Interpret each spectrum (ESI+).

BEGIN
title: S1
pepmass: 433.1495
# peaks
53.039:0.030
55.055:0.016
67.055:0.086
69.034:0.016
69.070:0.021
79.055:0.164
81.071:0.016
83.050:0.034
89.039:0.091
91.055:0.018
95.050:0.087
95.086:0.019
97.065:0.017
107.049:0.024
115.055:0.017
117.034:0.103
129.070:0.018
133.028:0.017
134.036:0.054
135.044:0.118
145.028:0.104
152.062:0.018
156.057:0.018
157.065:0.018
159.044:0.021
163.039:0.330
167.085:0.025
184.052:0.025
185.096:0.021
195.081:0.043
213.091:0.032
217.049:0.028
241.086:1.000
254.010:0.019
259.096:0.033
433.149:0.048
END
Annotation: Ion C22H25O9+, likely [M+H]+ of C22H24O9; structure open. Confidence 0.78. Collision energy 27.5.
Peak formulas, by exact mass: 67.055 = C5H7+ | 79.055 = C6H7+ | 89.039 = C7H5+ | 95.050 = C6H7O+ | 117.034 = C8H5O+ | 135.044 = C8H7O2+ | 145.028 = C9H5O2+ | 163.039 = C9H7O3+ | 195.081 = C14H11O+ | 241.086 = C15H13O3+ | 433.149 = C22H25O9+ precursor

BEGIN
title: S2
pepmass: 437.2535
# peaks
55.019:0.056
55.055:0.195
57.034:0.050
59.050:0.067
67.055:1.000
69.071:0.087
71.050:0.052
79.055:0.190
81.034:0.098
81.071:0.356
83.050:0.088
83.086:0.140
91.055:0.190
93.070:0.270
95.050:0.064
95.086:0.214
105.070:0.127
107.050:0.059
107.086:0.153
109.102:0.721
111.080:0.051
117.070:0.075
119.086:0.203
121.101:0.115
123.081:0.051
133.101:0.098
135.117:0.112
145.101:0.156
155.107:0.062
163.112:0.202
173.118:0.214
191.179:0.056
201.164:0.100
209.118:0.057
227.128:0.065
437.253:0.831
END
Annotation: Ion formula probably C24H37O7+. Confidence 0.59. Collision energy 27.5.
Peak formulas, by exact mass: 55.019 = C3H3O+ | 55.055 = C4H7+ | 57.034 = C3H5O+ | 59.050 = C3H7O+ | 67.055 = C5H7+ | 69.071 = C5H9+ | 71.050 = C4H7O+ | 79.055 = C6H7+ | 81.034 = C5H5O+ | 81.071 = C6H9+ | 83.050 = C5H7O+ | 83.086 = C6H11+ | 91.055 = C7H7+ | 93.070 = C7H9+ | 95.050 = C6H7O+ | 95.086 = C7H11+ | 105.070 = C8H9+ | 107.050 = C7H7O+ | 107.086 = C8H11+ | 109.102 = C8H13+ | 111.080 = C7H11O+ | 117.070 = C9H9+ | 119.086 = C9H11+ | 121.101 = C9H13+ | 123.081 = C8H11O+ | 133.101 = C10H13+ | 135.117 = C10H15+ | 145.101 = C11H13+ | 155.107 = C9H15O2+ | 163.112 = C11H15O+ | 173.118 = C9H17O3+ | 191.179 = C14H23+ | 201.164 = C15H21+ | 209.118 = C12H17O3+ | 227.128 = C12H19O4+ | 437.253 = C24H37O7+ precursor

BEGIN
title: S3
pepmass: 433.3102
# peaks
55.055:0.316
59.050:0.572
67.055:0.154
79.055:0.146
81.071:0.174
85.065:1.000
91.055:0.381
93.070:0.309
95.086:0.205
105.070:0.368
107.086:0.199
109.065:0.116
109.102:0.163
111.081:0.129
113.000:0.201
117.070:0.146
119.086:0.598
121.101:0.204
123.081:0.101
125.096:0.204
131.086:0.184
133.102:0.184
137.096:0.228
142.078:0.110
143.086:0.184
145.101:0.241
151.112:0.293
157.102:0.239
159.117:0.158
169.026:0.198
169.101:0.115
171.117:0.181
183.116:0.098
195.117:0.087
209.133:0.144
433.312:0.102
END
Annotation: Ion formula probably C30H41O2+. Confidence 0.81. Collision energy 27.5.
Peak formulas, by exact mass: 55.055 = C4H7+ | 59.050 = C3H7O+ | 67.055 = C5H7+ | 79.055 = C6H7+ | 81.071 = C6H9+ | 85.065 = C5H9O+ | 91.055 = C7H7+ | 93.070 = C7H9+ | 95.086 = C7H11+ | 105.070 = C8H9+ | 107.086 = C8H11+ | 109.065 = C7H9O+ | 109.102 = C8H13+ | 111.081 = C7H11O+ | 117.070 = C9H9+ | 119.086 = C9H11+ | 121.101 = C9H13+ | 123.081 = C8H11O+ | 125.096 = C8H13O+ | 131.086 = C10H11+ | 133.102 = C10H13+ | 137.096 = C9H13O+ | 142.078 = C11H10+• | 143.086 = C11H11+ | 145.101 = C11H13+ | 151.112 = C10H15O+ | 157.102 = C12H13+ | 159.117 = C12H15+ | 169.101 = C13H13+ | 171.117 = C13H15+ | 195.117 = C15H15+ | 209.133 = C16H17+ | 433.312 = C30H41O2+ precursor
Possible structures for C30H42O3 [M+H-H2O]+ (probability): CC(C=CC=C(C)C=CC1=C(C)CC(O)CC1(C)C)=CC=CC=C(C)C=CC(=O)C(C)(C)O, p=6% | CC(C=CC=C(C)C=CC12OC1(C)CC(O)CC2(C)C)=CC=CC=C(C)C=CC=C(C)CO (in silico), p=5% | something else, p=89%

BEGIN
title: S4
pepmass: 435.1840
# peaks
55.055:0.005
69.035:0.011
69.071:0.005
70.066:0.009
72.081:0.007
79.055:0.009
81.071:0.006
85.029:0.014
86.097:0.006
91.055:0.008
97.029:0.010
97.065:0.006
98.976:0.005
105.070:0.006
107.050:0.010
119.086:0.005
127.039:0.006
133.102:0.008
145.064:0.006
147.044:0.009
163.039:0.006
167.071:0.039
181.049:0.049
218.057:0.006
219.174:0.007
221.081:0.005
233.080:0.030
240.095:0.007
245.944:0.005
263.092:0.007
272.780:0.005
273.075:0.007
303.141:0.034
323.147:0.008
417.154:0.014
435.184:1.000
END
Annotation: Precursor loses C5H8O4 to 303.141. Low-mass fragments fit 167.071 C9H11O3+, 133.102 C10H13+, 127.039 C6H7O3+, 119.086 C9H11+, 107.050 C7H7O+, 105.070 C8H9+, 97.065 C6H9O+, 97.029 C5H5O2+, 91.055 C7H7+, 86.097 C5H12N+, 85.029 C4H5O2+, 79.055 C6H7+, 72.081 C4H10N+. Often a marker: 91.055 (benzyl or tropylium); isomers are possible. Formula: undetermined. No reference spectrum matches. Collision energy 27.5.

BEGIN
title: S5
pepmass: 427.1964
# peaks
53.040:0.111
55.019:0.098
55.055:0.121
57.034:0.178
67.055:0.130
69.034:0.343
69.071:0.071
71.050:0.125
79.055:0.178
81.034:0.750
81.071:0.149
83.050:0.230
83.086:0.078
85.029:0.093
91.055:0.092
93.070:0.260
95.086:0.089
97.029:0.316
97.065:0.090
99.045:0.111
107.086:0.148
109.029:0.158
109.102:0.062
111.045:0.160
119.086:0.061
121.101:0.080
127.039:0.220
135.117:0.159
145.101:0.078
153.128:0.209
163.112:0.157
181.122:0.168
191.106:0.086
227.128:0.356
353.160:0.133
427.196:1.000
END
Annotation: Ion formula probably C21H31O9+. Confidence 0.81. Collision energy 27.5.
Peak formulas, by exact mass: 53.040 = C4H5+ | 55.019 = C3H3O+ | 55.055 = C4H7+ | 57.034 = C3H5O+ | 67.055 = C5H7+ | 69.034 = C4H5O+ | 69.071 = C5H9+ | 71.050 = C4H7O+ | 79.055 = C6H7+ | 81.034 = C5H5O+ | 81.071 = C6H9+ | 83.050 = C5H7O+ | 83.086 = C6H11+ | 85.029 = C4H5O2+ | 91.055 = C7H7+ | 93.070 = C7H9+ | 95.086 = C7H11+ | 97.029 = C5H5O2+ | 97.065 = C6H9O+ | 99.045 = C5H7O2+ | 107.086 = C8H11+ | 109.029 = C6H5O2+ | 109.102 = C8H13+ | 111.045 = C6H7O2+ | 119.086 = C9H11+ | 121.101 = C9H13+ | 127.039 = C6H7O3+ | 135.117 = C10H15+ | 145.101 = C11H13+ | 153.128 = C10H17O+ | 163.112 = C11H15O+ | 181.122 = C11H17O2+ | 191.106 = C12H15O2+ | 227.128 = C12H19O4+ | 353.160 = C18H25O7+ loss of C3H6O2 | 427.196 = C21H31O9+ precursor

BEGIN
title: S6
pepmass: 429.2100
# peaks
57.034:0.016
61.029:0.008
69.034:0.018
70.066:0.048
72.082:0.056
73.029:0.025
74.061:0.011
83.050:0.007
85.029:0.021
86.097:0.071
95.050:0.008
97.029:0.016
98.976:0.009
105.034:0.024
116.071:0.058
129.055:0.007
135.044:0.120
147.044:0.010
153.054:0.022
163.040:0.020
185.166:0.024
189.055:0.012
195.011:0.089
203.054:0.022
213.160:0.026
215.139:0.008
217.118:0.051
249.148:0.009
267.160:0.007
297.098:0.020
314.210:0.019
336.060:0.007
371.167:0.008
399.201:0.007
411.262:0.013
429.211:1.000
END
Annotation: Low-mass fragments fit 129.055 C6H9O3+, 116.071 C5H10NO2+, 97.029 C5H5O2+, 95.050 C6H7O+, 86.097 C5H12N+, 73.029 C3H5O2+. Often a marker: 86.097 (leucine or isoleucine immonium); isomers are possible. Formula: undetermined. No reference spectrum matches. Collision energy 27.5.

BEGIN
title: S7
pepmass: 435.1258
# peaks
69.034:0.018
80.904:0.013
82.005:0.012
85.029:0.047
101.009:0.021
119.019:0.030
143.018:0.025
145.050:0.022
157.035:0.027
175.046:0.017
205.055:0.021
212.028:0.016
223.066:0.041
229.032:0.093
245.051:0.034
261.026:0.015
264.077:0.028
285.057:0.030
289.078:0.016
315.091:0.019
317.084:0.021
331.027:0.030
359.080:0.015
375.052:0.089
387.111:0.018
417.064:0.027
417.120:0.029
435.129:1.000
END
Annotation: Low-mass fragments fit 85.029 C4H5O2+, 69.034 C4H5O+. Formula: undetermined. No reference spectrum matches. Collision energy 27.5.

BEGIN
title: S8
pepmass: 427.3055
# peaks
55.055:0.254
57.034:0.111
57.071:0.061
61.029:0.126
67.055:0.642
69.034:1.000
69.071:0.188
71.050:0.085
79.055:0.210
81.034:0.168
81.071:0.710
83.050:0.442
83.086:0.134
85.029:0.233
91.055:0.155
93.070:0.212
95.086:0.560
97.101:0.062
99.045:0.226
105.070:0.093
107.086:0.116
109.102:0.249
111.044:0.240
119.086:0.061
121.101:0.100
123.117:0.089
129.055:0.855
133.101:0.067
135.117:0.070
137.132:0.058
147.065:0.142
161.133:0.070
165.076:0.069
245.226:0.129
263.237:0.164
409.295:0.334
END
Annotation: Ion C24H43O6+, likely [M+H]+ of C24H42O6; structure open. Class: Fatty Acyls. Confidence 0.86. Collision energy 27.5.
Peak formulas, by exact mass: 55.055 = C4H7+ | 57.034 = C3H5O+ | 57.071 = C4H9+ | 61.029 = C2H5O2+ | 67.055 = C5H7+ | 69.034 = C4H5O+ | 69.071 = C5H9+ | 71.050 = C4H7O+ | 79.055 = C6H7+ | 81.034 = C5H5O+ | 81.071 = C6H9+ | 83.050 = C5H7O+ | 83.086 = C6H11+ | 85.029 = C4H5O2+ | 91.055 = C7H7+ | 93.070 = C7H9+ | 95.086 = C7H11+ | 97.101 = C7H13+ | 99.045 = C5H7O2+ | 105.070 = C8H9+ | 107.086 = C8H11+ | 109.102 = C8H13+ | 111.044 = C6H7O2+ | 119.086 = C9H11+ | 121.101 = C9H13+ | 123.117 = C9H15+ | 129.055 = C6H9O3+ | 133.101 = C10H13+ | 135.117 = C10H15+ | 137.132 = C10H17+ | 147.065 = C6H11O4+ | 161.133 = C12H17+ | 165.076 = C6H13O5+ | 245.226 = C18H29+ | 263.237 = C18H31O+ | 409.295 = C24H41O5+ loss of H2O
Possible structures for C24H42O6 [M+H]+ (probability): CCCCCC=CCC=CCCCCCCCC(=O)OCC(O)C1OCC(O)C1O, p=20% | CCCCCC=CCC=CCCCCCCCC(=O)OC(CO)C1OCC(O)C1O, p=4% | CCCCCCC(O)CC=CCCCCCCCC(=O)OC1COC2C(O)COC12, p=4% | something else, p=72%

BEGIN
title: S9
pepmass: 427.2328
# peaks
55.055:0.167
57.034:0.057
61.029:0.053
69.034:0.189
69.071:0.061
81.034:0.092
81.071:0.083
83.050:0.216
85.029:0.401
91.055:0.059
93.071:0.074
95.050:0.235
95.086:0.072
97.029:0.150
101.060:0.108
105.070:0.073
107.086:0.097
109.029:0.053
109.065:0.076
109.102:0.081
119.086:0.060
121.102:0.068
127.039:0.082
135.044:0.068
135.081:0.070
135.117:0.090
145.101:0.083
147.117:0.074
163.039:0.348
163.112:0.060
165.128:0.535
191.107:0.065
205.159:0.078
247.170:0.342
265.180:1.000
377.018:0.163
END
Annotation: Ion C22H35O8+, likely [M+H]+ of C22H34O8; structure open. Confidence 0.75. Collision energy 27.5.
Peak formulas, by exact mass: 55.055 = C4H7+ | 57.034 = C3H5O+ | 61.029 = C2H5O2+ | 69.034 = C4H5O+ | 69.071 = C5H9+ | 81.034 = C5H5O+ | 81.071 = C6H9+ | 83.050 = C5H7O+ | 85.029 = C4H5O2+ | 91.055 = C7H7+ | 93.071 = C7H9+ | 95.050 = C6H7O+ | 95.086 = C7H11+ | 97.029 = C5H5O2+ | 101.060 = C5H9O2+ | 105.070 = C8H9+ | 107.086 = C8H11+ | 109.029 = C6H5O2+ | 109.065 = C7H9O+ | 109.102 = C8H13+ | 119.086 = C9H11+ | 121.102 = C9H13+ | 127.039 = C6H7O3+ | 135.044 = C8H7O2+ | 135.081 = C9H11O+ | 135.117 = C10H15+ | 145.101 = C11H13+ | 147.117 = C11H15+ | 163.039 = C9H7O3+ | 163.112 = C11H15O+ | 165.128 = C11H17O+ | 191.107 = C12H15O2+ | 205.159 = C14H21O+ | 247.170 = C16H23O2+ | 265.180 = C16H25O3+

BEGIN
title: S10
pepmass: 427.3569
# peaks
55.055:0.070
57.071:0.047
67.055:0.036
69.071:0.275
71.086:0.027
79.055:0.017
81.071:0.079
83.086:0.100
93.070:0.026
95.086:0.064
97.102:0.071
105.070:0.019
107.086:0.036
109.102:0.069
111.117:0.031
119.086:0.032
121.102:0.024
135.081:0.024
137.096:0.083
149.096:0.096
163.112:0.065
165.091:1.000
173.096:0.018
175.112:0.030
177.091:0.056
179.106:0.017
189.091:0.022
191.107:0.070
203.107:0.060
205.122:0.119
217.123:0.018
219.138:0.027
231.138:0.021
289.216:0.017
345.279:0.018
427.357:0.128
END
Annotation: Ion C29H47O2+, likely [M+H]+ of C29H46O2; structure open. Class: Prenol lipids. Confidence 0.85. Collision energy 27.5.
Peak formulas, by exact mass: 55.055 = C4H7+ | 57.071 = C4H9+ | 69.071 = C5H9+ | 81.071 = C6H9+ | 83.086 = C6H11+ | 95.086 = C7H11+ | 97.102 = C7H13+ | 109.102 = C8H13+ | 137.096 = C9H13O+ | 149.096 = C10H13O+ | 163.112 = C11H15O+ | 165.091 = C10H13O2+ | 177.091 = C11H13O2+ | 191.107 = C12H15O2+ | 203.107 = C13H15O2+ | 205.122 = C13H17O2+ | 427.357 = C29H47O2+ precursor
Possible structures for C29H46O2 [M+H]+ (probability): CC(C)=CCCC(C)=CCCC(C)CCCC1(C)CCc2c(C)c(O)c(C)c(C)c2O1, p=49% | something else, p=51%

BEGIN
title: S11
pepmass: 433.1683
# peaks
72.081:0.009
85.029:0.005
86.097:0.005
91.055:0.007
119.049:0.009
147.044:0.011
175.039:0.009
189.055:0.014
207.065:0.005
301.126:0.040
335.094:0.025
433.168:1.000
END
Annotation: Precursor loses C5H8O4 to 301.126. Low-mass fragments fit 91.055 C7H7+, 86.097 C5H12N+, 85.029 C4H5O2+, 72.081 C4H10N+. Often a marker: 91.055 (benzyl or tropylium); isomers are possible. Formula: undetermined. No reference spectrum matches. Collision energy 27.5.

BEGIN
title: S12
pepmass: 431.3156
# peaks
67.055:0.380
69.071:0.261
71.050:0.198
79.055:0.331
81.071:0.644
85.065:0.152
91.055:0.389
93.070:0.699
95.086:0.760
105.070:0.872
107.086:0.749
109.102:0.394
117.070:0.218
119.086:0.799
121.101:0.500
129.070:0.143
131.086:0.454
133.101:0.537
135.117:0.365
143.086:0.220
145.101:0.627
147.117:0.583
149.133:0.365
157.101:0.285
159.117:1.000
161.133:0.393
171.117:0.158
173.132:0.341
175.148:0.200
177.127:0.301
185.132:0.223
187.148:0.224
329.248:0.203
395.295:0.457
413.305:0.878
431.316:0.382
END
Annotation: Likely CC(CCCC(CO)C(=O)O)C1CCC2C3C(O)CC4CC(O)CCC4(C)C3CC(O)C12C or a close isomer (C27H46O6, [M+H-2H2O]+). Class: Steroids and steroid derivatives. Confidence 0.85. Collision energy 27.5.
Peak formulas, by exact mass: 67.055 = C5H7+ | 69.071 = C5H9+ | 71.050 = C4H7O+ | 79.055 = C6H7+ | 81.071 = C6H9+ | 85.065 = C5H9O+ | 91.055 = C7H7+ | 93.070 = C7H9+ | 95.086 = C7H11+ | 105.070 = C8H9+ | 107.086 = C8H11+ | 109.102 = C8H13+ | 117.070 = C9H9+ | 119.086 = C9H11+ | 121.101 = C9H13+ | 129.070 = C10H9+ | 131.086 = C10H11+ | 133.101 = C10H13+ | 135.117 = C10H15+ | 143.086 = C11H11+ | 145.101 = C11H13+ | 147.117 = C11H15+ | 149.133 = C11H17+ | 157.101 = C12H13+ | 159.117 = C12H15+ | 161.133 = C12H17+ | 171.117 = C13H15+ | 173.132 = C13H17+ | 175.148 = C13H19+ | 177.127 = C12H17O+ | 185.132 = C14H17+ | 187.148 = C14H19+ | 329.248 = C22H33O2+ | 395.295 = C27H39O2+ loss of 2 H2O | 413.305 = C27H41O3+ loss of H2O | 431.316 = C27H43O4+ precursor
Possible structures for C27H46O6 [M+H-2H2O]+ (probability): CC(CCCC(CO)C(=O)O)C1CCC2C3C(O)CC4CC(O)CCC4(C)C3CC(O)C12C, p=30% | CC(CCC(O)C(C)C(=O)O)C1CCC2C3C(O)CC4CC(O)CCC4(C)C3CC(O)C12C, p=7% | CC(CC(O)CC(C)C1CCC2C3C(O)CC4CC(O)CCC4(C)C3CC(O)C12C)C(=O)O, p=4% | something else, p=59%

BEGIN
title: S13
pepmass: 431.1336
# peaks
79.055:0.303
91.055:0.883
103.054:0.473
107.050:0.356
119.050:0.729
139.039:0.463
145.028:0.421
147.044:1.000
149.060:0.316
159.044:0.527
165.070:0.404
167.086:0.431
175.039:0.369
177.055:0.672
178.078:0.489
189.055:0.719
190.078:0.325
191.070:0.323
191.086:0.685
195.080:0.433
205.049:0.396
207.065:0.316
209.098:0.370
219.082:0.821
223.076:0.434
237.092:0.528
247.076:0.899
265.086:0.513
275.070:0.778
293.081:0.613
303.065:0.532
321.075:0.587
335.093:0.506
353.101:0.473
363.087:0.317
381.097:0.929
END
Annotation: Ion C22H23O9+, likely [M+H]+ of C22H22O9; structure open. Confidence 0.82. Collision energy 27.5.
Peak formulas, by exact mass: 79.055 = C6H7+ | 91.055 = C7H7+ | 103.054 = C8H7+ | 107.050 = C7H7O+ | 119.050 = C8H7O+ | 139.039 = C7H7O3+ | 145.028 = C9H5O2+ | 147.044 = C9H7O2+ | 149.060 = C9H9O2+ | 159.044 = C10H7O2+ | 165.070 = C13H9+ | 167.086 = C13H11+ | 175.039 = C10H7O3+ | 177.055 = C10H9O3+ | 178.078 = C14H10+• | 189.055 = C11H9O3+ | 190.078 = C15H10+• | 191.070 = C11H11O3+ | 191.086 = C15H11+ | 195.080 = C14H11O+ | 207.065 = C11H11O4+ | 209.098 = C15H13O+ | 219.082 = C16H11O+ | 223.076 = C15H11O2+ | 237.092 = C16H13O2+ | 247.076 = C17H11O2+ | 265.086 = C17H13O3+ | 293.081 = C18H13O4+ | 335.093 = C20H15O5+ loss of C2H8O4 | 363.087 = C21H15O6+ loss of CH8O3 | 381.097 = C21H17O7+ loss of CH6O2

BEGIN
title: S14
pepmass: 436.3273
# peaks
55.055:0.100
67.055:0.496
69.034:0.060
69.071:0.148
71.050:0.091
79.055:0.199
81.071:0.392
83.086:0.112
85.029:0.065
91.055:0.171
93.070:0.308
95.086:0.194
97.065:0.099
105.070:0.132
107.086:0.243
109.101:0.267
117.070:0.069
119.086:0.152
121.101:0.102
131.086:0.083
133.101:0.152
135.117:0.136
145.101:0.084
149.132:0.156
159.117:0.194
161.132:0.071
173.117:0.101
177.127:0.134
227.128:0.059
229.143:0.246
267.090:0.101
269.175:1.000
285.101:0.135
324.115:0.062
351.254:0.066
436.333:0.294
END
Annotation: Ion C22H46NO7+, likely [M+NH4]+ of C22H42O7; structure open. Confidence 0.84. Collision energy 27.5.
Peak formulas, by exact mass: 55.055 = C4H7+ | 67.055 = C5H7+ | 69.034 = C4H5O+ | 69.071 = C5H9+ | 71.050 = C4H7O+ | 79.055 = C6H7+ | 81.071 = C6H9+ | 83.086 = C6H11+ | 85.029 = C4H5O2+ | 91.055 = C7H7+ | 93.070 = C7H9+ | 95.086 = C7H11+ | 97.065 = C6H9O+ | 105.070 = C8H9+ | 107.086 = C8H11+ | 109.101 = C8H13+ | 117.070 = C9H9+ | 119.086 = C9H11+ | 121.101 = C9H13+ | 131.086 = C10H11+ | 133.101 = C10H13+ | 135.117 = C10H15+ | 145.101 = C11H13+ | 149.132 = C11H17+ | 159.117 = C12H15+ | 161.132 = C12H17+ | 173.117 = C9H17O3+ | 177.127 = C12H17O+ | 227.128 = C12H19O4+ | 229.143 = C12H21O4+ | 351.254 = C21H35O4+ loss of CH11NO3

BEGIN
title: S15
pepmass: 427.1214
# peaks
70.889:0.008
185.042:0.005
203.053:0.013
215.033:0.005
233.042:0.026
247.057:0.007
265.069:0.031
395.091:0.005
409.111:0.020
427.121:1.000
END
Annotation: [M+Na]+ of C17H24O11; a weak lead is COC(=O)C1=COC(OC2OC(CO)C(O)C(O)C2O)C2C1(O)CC1OC12C or something close to it. Class: Prenol lipids. Confidence 0.53. Collision energy 27.5.
Peak formulas, by exact mass: 185.042 = C6H10NaO5+ | 203.053 = C6H12NaO6+ | 215.033 = C10H8NaO4+ | 233.042 = C10H10NaO5+ | 265.069 = C11H14NaO6+ | 409.111 = C17H22NaO10+ loss of H2O | 427.121 = C17H24NaO11+ precursor

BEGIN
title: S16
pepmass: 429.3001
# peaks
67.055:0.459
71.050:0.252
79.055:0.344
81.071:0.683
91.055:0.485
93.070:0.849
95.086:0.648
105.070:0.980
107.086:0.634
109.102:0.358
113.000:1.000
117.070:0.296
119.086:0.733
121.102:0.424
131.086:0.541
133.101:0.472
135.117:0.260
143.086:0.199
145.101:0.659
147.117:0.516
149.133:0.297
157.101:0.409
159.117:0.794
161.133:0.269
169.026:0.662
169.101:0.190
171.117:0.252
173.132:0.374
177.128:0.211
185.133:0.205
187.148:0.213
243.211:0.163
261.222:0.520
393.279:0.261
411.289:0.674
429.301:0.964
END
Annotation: The ion is C27H41O4+. Class: Steroids and steroid derivatives. Confidence 0.99. Collision energy 27.5.
Peak formulas, by exact mass: 67.055 = C5H7+ | 71.050 = C4H7O+ | 79.055 = C6H7+ | 81.071 = C6H9+ | 91.055 = C7H7+ | 93.070 = C7H9+ | 95.086 = C7H11+ | 105.070 = C8H9+ | 107.086 = C8H11+ | 109.102 = C8H13+ | 117.070 = C9H9+ | 119.086 = C9H11+ | 121.102 = C9H13+ | 131.086 = C10H11+ | 133.101 = C10H13+ | 135.117 = C10H15+ | 143.086 = C11H11+ | 145.101 = C11H13+ | 147.117 = C11H15+ | 149.133 = C11H17+ | 157.101 = C12H13+ | 159.117 = C12H15+ | 161.133 = C12H17+ | 169.101 = C13H13+ | 171.117 = C13H15+ | 173.132 = C13H17+ | 177.128 = C12H17O+ | 185.133 = C14H17+ | 187.148 = C14H19+ | 243.211 = C18H27+ | 261.222 = C18H29O+ | 393.279 = C27H37O2+ loss of 2 H2O | 411.289 = C27H39O3+ loss of H2O | 429.301 = C27H41O4+ precursor

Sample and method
Study organism: Gardenia jasminoides
Instrument: Q Exactive
Project: Reference metabolome of Gardenia jasminoides, several tissues, redundant spectra removed
